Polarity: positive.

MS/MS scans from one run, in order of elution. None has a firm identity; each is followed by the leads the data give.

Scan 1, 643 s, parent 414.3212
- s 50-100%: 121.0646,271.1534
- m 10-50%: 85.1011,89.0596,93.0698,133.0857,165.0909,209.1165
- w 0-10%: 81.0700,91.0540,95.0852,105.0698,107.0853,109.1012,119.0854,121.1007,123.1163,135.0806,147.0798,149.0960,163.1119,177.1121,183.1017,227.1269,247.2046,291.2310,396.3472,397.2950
Ion C23H44NO5+, likely [M+NH4]+ of C23H40O5; structure open. (p = 0.99).
Possible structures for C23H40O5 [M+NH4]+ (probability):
- 30% CCCCCCC(C)(C)c1ccc(OCCOCCOCCOCCO)cc1
- 70% not listed
Peak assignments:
- 397.2950 C23H41O5+ (NH3 lost)
- 271.1534 C14H23O5+ (C9H21N lost)
- 209.1165 C12H17O3+
- 183.1017 C10H15O3+
- 165.0909 C10H13O2+
- 147.0798 C10H11O+
- 135.0806 C9H11O+
- 121.0646 C8H9O+
- 119.0854 C9H11+
- 109.1012 C8H13+
- 107.0853 C8H11+
- 95.0852 C7H11+
- 93.0698 C7H9+
- 85.1011 C6H13+
- 81.0700 C6H9+

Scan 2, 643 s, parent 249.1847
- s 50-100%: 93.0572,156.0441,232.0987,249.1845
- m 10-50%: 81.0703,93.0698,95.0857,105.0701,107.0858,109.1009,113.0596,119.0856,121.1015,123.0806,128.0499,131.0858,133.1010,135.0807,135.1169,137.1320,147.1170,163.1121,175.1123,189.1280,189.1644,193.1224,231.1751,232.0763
Ion formula C16H25O2+; adduct and structure open. (p = 1.00).
Peak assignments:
- 249.1845 C16H25O2+ (precursor)
- 193.1224 C12H17O2+ (C4H8 lost)
- 189.1644 C14H21+ (C2H4O2 lost)
- 175.1123 C12H15O+ (C4H10O lost)
- 163.1121 C11H15O+ (C5H10O lost)
- 147.1170 C11H15+ (C5H10O2 lost)
- 137.1320 C10H17+ (C6H8O2 lost)
- 135.1169 C10H15+ (C6H10O2 lost)
- 135.0807 C9H11O+ (C7H14O lost)
- 131.0858 C10H11+ (C6H14O2 lost)
- 123.0806 C8H11O+ (C8H14O lost)
- 119.0856 C9H11+ (C7H14O2 lost)
- 113.0596 C6H9O2+ (C10H16 lost)
- 109.1009 C8H13+ (C8H12O2 lost)
- 107.0858 C8H11+ (C8H14O2 lost)
- 105.0701 C8H9+ (C8H16O2 lost)
- 95.0857 C7H11+ (C9H14O2 lost)
- 93.0698 C7H9+ (C9H16O2 lost)
- 81.0703 C6H9+ (C10H16O2 lost)

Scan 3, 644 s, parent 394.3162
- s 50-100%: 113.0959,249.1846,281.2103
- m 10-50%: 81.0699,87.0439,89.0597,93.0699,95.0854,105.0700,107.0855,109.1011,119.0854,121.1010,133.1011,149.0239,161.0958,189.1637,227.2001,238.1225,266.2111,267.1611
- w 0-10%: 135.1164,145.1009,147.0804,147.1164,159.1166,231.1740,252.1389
Ion C20H44NO6+, likely [M+NH4]+ of C20H40O6; structure open. This scan alone may not settle the call. (p = 0.91).
Possible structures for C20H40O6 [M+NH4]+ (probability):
- 24% 2-[2-[2-(2-hydroxyethoxy)ethoxy]ethoxy]ethyl dodecanoate, CCCCCCCCCCCC(=O)OCCOCCOCCOCCO
- 76% not listed
Peak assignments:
- 281.2103 C17H29O3+ (C3H15NO3 lost)
- 189.1637 C14H21+
- 161.0958 C11H13O+
- 159.1166 C12H15+
- 147.1164 C11H15+
- 147.0804 C10H11O+
- 135.1164 C10H15+
- 119.0854 C9H11+
- 113.0959 C7H13O+
- 109.1011 C8H13+
- 107.0855 C8H11+
- 105.0700 C8H9+
- 95.0854 C7H11+
- 93.0699 C7H9+
- 89.0597 C4H9O2+
- 87.0439 C4H7O2+
- 81.0699 C6H9+

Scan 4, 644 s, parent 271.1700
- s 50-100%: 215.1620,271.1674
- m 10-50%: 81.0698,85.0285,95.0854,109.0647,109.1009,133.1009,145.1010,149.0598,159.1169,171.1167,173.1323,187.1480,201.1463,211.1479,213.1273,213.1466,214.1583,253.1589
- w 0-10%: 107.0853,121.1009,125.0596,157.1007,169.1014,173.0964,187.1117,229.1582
Ion formula C18H23O2+; adduct and structure open. Possibly formed in the source. (p = 0.97).
Peak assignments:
- 271.1674 C18H23O2+ (precursor)
- 253.1589 C18H21O+ (H2O lost)
- 229.1582 C16H21O+ (C2H2O lost)
- 213.1273 C15H17O+ (C3H6O lost)
- 211.1479 C16H19+ (C2H4O2 lost)
- 187.1480 C14H19+ (C4H4O2 lost)
- 187.1117 C13H15O+ (C5H8O lost)
- 173.1323 C13H17+ (C5H6O2 lost)
- 173.0964 C12H13O+ (C6H10O lost)
- 171.1167 C13H15+ (C5H8O2 lost)
- 169.1014 C13H13+ (C5H10O2 lost)
- 159.1169 C12H15+ (C6H8O2 lost)
- 157.1007 C12H13+ (C6H10O2 lost)
- 149.0598 C9H9O2+ (C9H14 lost)
- 125.0596 C7H9O2+ (C11H14 lost)
- 109.1009 C8H13+ (C10H10O2 lost)
- 109.0647 C7H9O+ (C11H14O lost)
- 107.0853 C8H11+ (C10H12O2 lost)
- 95.0854 C7H11+ (C11H12O2 lost)
- 85.0285 C4H5O2+ (C14H18 lost)
- 81.0698 C6H9+ (C12H14O2 lost)

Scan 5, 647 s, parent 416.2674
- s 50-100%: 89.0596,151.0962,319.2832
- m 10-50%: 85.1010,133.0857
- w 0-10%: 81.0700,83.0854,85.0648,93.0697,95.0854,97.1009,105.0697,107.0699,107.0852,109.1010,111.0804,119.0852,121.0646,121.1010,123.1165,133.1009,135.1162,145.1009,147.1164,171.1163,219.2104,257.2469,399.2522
[M+NH4]+ of C18H38O7S; a weak lead is 2-[2-(2-dodecoxyethoxy)ethoxy]ethyl hydrogen sulfate, CCCCCCCCCCCCOCCOCCOCCOS(=O)(=O)O or something close to it. Class: Organic sulfuric acids and derivatives. (p = 0.67).
Possible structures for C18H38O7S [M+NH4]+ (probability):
- 67% 2-[2-(2-dodecoxyethoxy)ethoxy]ethyl hydrogen sulfate, CCCCCCCCCCCCOCCOCCOCCOS(=O)(=O)O
- 33% not listed
Peak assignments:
- 319.2832 C18H39O4+ (H3NO3S lost)
- 257.2469 C16H33O2+ (C2H9NO5S lost)
- 219.2104 C16H27+ (C2H15NO7S lost)
- 151.0962 C6H15O4+
- 121.0646 C8H9O+
- 109.1010 C8H13+
- 107.0852 C8H11+
- 107.0699 C4H11O3+
- 105.0697 C8H9+
- 97.1009 C7H13+
- 95.0854 C7H11+
- 93.0697 C7H9+
- 89.0596 C4H9O2+
- 85.1010 C6H13+
- 85.0648 C5H9O+
- 83.0854 C6H11+
- 81.0700 C6H9+

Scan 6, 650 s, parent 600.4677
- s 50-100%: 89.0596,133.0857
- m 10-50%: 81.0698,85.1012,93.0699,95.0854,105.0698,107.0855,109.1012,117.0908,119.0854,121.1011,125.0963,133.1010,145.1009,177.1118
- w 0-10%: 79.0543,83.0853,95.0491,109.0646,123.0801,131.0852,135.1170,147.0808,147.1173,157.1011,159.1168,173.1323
[M+NH4]+ of C30H62O10; probably Polidocanol, CCCCCCCCCCCCOCCOCCOCCOCCOCCOCCOCCOCCOCCO or a near isomer. (p = 0.80).
Possible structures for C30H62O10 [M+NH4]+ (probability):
- 80% Polidocanol, CCCCCCCCCCCCOCCOCCOCCOCCOCCOCCOCCOCCOCCO
- 20% not listed
Peak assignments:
- 177.1118 C8H17O4+
- 173.1323 C13H17+
- 159.1168 C12H15+
- 157.1011 C12H13+
- 147.1173 C11H15+
- 147.0808 C10H11O+
- 135.1170 C10H15+
- 131.0852 C10H11+
- 125.0963 C8H13O+
- 123.0801 C8H11O+
- 119.0854 C9H11+
- 117.0908 C6H13O2+
- 109.1012 C8H13+
- 109.0646 C7H9O+
- 107.0855 C8H11+
- 105.0698 C8H9+
- 95.0854 C7H11+
- 95.0491 C6H7O+
- 93.0699 C7H9+
- 89.0596 C4H9O2+
- 85.1012 C6H13+
- 83.0853 C6H11+
- 81.0698 C6H9+
- 79.0543 C6H7+

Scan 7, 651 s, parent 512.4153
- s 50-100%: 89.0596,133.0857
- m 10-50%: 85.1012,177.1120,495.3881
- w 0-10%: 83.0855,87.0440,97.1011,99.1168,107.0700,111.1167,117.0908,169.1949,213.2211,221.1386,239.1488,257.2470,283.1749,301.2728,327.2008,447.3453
[M+NH4]+ of C26H54O8; probably Dodecylheptaglycol, CCCCCCCCCCCCOCCOCCOCCOCCOCCOCCOCCO or a near isomer. (p = 0.70).
Possible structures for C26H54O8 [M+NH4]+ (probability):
- 70% Dodecylheptaglycol, CCCCCCCCCCCCOCCOCCOCCOCCOCCOCCOCCO
- 30% not listed
Peak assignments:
- 495.3881 C26H55O8+ (NH3 lost)
- 327.2008 C14H31O8+ (C12H27N lost)
- 257.2470 C16H33O2+
- 177.1120 C8H17O4+
- 117.0908 C6H13O2+
- 97.1011 C7H13+
- 89.0596 C4H9O2+
- 85.1012 C6H13+

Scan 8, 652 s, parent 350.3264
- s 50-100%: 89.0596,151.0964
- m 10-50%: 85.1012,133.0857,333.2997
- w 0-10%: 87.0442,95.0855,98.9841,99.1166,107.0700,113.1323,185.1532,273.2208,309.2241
[M+NH4]+ of C19H40O4; a weak lead is 2-[2-(2-tridecoxyethoxy)ethoxy]ethanol, CCCCCCCCCCCCCOCCOCCOCCO or something close to it. (p = 0.57).
Possible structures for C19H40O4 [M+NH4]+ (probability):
- 57% 2-[2-(2-tridecoxyethoxy)ethoxy]ethanol, CCCCCCCCCCCCCOCCOCCOCCO
- 43% not listed
Peak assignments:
- 333.2997 C19H41O4+ (NH3 lost)
- 151.0964 C6H15O4+ (C13H29N lost)
- 107.0700 C4H11O3+
- 85.1012 C6H13+

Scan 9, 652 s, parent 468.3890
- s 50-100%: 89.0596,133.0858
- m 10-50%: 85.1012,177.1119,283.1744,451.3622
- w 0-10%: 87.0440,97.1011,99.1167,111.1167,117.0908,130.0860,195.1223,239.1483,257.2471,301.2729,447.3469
Ion C24H54NO7+, likely [M+NH4]+ of C24H50O7; structure open. (p = 0.82).
Possible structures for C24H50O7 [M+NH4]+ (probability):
- 38% Hexaethylene glycol monododecyl ether, CCCCCCCCCCCCOCCOCCOCCOCCOCCOCCO
- 5% CCCCCCCCCCC(C)OCCOCCOCCOCCOCCOCCO (in silico)
- 57% not listed
Peak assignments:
- 451.3622 C24H51O7+ (NH3 lost)
- 283.1744 C12H27O7+ (C12H27N lost)
- 257.2471 C16H33O2+
- 85.1012 C6H13+

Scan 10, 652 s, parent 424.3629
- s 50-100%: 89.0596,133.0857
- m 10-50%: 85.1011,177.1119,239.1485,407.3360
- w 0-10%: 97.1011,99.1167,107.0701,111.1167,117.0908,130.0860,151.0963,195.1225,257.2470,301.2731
[M+NH4]+ of C22H46O6; probably Laureth-5, CCCCCCCCCCCCOCCOCCOCCOCCOCCO or a near isomer. (p = 0.82).
Possible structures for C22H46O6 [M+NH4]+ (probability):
- 82% Laureth-5, CCCCCCCCCCCCOCCOCCOCCOCCOCCO
- 18% not listed
Peak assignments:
- 407.3360 C22H47O6+ (NH3 lost)
- 239.1485 C10H23O6+ (C12H27N lost)
- 151.0963 C6H15O4+
- 85.1011 C6H13+

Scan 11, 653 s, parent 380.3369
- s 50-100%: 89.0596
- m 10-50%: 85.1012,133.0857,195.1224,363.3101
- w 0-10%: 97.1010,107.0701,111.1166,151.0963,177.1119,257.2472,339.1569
[M+NH4]+ of C20H42O5; probably 3,6,9,12-Tetraoxatetracosan-1-ol, CCCCCCCCCCCCOCCOCCOCCOCCO or a near isomer. (p = 0.83).
Possible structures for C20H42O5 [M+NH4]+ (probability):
- 83% 3,6,9,12-Tetraoxatetracosan-1-ol, CCCCCCCCCCCCOCCOCCOCCOCCO
- 6% 2-[2-[2-[2-(3-methylundecoxy)ethoxy]ethoxy]ethoxy]ethanol, CCCCCCCCC(C)CCOCCOCCOCCOCCO
- 11% not listed
Peak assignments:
- 363.3101 C20H43O5+ (NH3 lost)
- 195.1224 C8H19O5+ (C12H27N lost)
- 151.0963 C6H15O4+
- 107.0701 C4H11O3+
- 85.1012 C6H13+

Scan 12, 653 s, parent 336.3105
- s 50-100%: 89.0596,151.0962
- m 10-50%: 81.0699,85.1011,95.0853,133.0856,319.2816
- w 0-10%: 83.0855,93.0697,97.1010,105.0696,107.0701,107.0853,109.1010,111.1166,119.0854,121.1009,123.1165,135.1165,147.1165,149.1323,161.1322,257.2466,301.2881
[M+NH4]+ of C18H38O4; probably Triethylene Glycol Monododecyl Ether, CCCCCCCCCCCCOCCOCCOCCO or a near isomer. Class: Organooxygen compounds. (p = 0.70).
Possible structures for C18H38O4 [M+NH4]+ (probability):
- 70% Triethylene Glycol Monododecyl Ether, CCCCCCCCCCCCOCCOCCOCCO
- 6% 2-[2-[2-(10-methylundecoxy)ethoxy]ethoxy]ethanol, CC(C)CCCCCCCCCOCCOCCOCCO
- 5% 2-[2-[2-(3-methylundecoxy)ethoxy]ethoxy]ethanol, CCCCCCCCC(C)CCOCCOCCOCCO
- 4% 2-[2-[2-(9-methylundecoxy)ethoxy]ethoxy]ethanol, CCC(C)CCCCCCCCOCCOCCOCCO
- 3% 2-[2-[2-(5-methylundecoxy)ethoxy]ethoxy]ethanol, CCCCCCC(C)CCCCOCCOCCOCCO
- 12% not listed
Peak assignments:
- 151.0962 C6H15O4+ (C12H27N lost)
- 123.1165 C9H15+
- 109.1010 C8H13+
- 107.0701 C4H11O3+
- 97.1010 C7H13+
- 95.0853 C7H11+
- 85.1011 C6H13+
- 83.0855 C6H11+
- 81.0699 C6H9+

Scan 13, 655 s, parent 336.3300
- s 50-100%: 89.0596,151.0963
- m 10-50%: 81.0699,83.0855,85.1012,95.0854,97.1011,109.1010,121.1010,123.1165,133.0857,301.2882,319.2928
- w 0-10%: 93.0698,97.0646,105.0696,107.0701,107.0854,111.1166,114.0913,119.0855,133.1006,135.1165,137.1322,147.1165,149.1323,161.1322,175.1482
Low-mass fragments fit 135.1165 C10H15+, 123.1165 C9H15+, 119.0855 C9H11+, 114.0913 C6H12NO+, 111.1166 C8H15+, 109.1010 C8H13+, 107.0854 C8H11+, 107.0701 C4H11O3+, 105.0696 C8H9+, 97.1011 C7H13+, 97.0646 C6H9O+, 95.0854 C7H11+, 93.0698 C7H9+, 89.0596 C4H9O2+, 85.1012 C6H13+, 83.0855 C6H11+, 81.0699 C6H9+.

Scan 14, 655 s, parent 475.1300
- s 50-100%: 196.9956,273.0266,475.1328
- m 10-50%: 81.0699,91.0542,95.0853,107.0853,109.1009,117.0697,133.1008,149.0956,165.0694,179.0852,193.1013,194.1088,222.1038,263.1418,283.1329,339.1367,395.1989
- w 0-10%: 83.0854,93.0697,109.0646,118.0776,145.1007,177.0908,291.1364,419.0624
Low-mass fragments fit 149.0956 C10H13O+, 117.0697 C9H9+, 109.1009 C8H13+, 109.0646 C7H9O+, 107.0853 C8H11+, 95.0853 C7H11+, 93.0697 C7H9+, 91.0542 C7H7+, 83.0854 C6H11+, 81.0699 C6H9+.

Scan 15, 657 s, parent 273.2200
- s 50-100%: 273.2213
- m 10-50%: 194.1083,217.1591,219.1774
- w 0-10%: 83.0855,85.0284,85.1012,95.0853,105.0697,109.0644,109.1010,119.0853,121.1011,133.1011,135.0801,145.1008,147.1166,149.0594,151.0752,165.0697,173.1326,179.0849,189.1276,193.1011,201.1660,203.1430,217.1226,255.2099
Ion formula probably C19H29O+. (p = 0.58).
Peak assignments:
- 273.2213 C19H29O+ (precursor)
- 255.2099 C19H27+ (H2O lost)
- 217.1591 C15H21O+ (C4H8 lost)
- 203.1430 C14H19O+ (C5H10 lost)
- 189.1276 C13H17O+ (C6H12 lost)
- 173.1326 C13H17+ (C6H12O lost)
- 147.1166 C11H15+ (C8H14O lost)
- 135.0801 C9H11O+ (C10H18 lost)
- 119.0853 C9H11+ (C10H18O lost)
- 109.1010 C8H13+ (C11H16O lost)
- 109.0644 C7H9O+ (C12H20 lost)
- 105.0697 C8H9+ (C11H20O lost)
- 95.0853 C7H11+ (C12H18O lost)
- 85.1012 C6H13+ (C13H16O lost)
- 83.0855 C6H11+ (C13H18O lost)
